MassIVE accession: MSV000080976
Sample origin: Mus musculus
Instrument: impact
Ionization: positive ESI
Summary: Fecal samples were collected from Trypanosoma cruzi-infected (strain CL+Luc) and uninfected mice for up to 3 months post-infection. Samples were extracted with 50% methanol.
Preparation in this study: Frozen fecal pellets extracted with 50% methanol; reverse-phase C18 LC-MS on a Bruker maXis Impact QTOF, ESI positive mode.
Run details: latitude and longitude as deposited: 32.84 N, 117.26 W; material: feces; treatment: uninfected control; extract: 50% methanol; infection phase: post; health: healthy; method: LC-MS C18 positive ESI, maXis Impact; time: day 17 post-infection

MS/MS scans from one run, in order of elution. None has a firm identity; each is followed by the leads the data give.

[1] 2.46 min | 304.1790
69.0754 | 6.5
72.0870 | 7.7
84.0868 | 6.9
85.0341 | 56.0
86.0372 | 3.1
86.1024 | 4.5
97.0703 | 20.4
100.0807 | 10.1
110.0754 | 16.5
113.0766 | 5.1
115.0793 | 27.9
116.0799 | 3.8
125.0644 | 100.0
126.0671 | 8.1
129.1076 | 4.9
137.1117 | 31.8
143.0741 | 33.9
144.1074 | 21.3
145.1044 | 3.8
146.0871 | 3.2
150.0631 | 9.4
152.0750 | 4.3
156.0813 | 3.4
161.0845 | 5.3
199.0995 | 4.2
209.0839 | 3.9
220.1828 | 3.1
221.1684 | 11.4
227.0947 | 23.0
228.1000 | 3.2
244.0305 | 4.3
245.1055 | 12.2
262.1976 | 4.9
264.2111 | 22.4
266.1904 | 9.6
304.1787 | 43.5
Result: Precursor loses C3H9N to 245.1055. Assigned ions: 245.1055 C11H17O6+, 227.0947 C11H15O5+. The ion is C14H26NO6+. Some main peaks are unassigned, so the spectrum may be mixed.

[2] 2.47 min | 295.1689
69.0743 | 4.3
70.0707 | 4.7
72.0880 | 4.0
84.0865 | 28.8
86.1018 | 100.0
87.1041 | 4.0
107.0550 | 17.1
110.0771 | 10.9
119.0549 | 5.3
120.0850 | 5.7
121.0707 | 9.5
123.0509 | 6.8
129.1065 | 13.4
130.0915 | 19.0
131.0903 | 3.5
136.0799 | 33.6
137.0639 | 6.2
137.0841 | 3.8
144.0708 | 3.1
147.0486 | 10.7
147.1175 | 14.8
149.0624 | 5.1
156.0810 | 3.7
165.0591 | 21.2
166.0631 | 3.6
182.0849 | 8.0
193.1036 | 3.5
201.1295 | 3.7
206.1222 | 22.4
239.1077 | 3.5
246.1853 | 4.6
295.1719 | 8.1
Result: Ion formula probably C15H23N2O4+. A better scan would help confirm this. Some main peaks are unassigned, so the spectrum may be mixed.

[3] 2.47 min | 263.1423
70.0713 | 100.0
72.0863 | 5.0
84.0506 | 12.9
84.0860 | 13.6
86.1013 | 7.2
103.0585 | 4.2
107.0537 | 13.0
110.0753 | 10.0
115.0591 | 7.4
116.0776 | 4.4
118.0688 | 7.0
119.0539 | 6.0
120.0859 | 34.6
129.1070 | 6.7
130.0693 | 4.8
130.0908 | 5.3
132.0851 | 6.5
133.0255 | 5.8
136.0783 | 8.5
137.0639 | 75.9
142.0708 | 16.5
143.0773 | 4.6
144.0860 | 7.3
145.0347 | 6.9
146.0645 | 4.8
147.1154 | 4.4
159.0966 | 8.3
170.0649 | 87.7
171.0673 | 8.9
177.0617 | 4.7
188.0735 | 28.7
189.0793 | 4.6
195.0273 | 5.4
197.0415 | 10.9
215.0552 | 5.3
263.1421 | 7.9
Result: Ion formula probably C14H19N2O3+. The call may need more than this one scan. Some main peaks are unassigned, so the spectrum may be mixed.
